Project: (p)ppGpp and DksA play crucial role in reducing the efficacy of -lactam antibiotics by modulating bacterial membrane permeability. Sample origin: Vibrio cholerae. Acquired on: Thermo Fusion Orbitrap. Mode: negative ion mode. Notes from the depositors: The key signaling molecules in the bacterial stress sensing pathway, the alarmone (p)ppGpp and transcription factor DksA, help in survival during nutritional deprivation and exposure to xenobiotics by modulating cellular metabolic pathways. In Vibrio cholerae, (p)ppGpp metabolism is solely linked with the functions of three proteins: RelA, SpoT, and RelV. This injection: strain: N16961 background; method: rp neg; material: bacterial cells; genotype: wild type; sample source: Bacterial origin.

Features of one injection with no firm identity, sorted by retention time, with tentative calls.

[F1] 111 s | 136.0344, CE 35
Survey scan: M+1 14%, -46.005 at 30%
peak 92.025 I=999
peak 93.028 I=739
Losses from the precursor: HNCO to 93.028. Composition C5H3N4O-; not identified further. What was isolated is the M+1 isotope of that ion.

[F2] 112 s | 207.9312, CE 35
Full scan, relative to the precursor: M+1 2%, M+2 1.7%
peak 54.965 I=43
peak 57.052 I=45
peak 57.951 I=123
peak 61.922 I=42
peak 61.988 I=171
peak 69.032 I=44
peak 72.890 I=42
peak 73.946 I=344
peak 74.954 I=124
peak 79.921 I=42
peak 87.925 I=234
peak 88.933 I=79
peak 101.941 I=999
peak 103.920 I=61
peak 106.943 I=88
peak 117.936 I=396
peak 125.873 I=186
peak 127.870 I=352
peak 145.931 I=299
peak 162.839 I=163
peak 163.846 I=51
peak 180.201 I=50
Reads as inorganic or metal-containing ion.

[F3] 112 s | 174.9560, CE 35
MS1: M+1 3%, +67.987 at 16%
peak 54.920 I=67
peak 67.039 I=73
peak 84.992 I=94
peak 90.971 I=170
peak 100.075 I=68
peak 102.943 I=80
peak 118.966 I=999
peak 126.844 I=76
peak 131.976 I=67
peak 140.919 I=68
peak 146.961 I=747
Reads as calcium adduct ion (CaC3H3O6-).
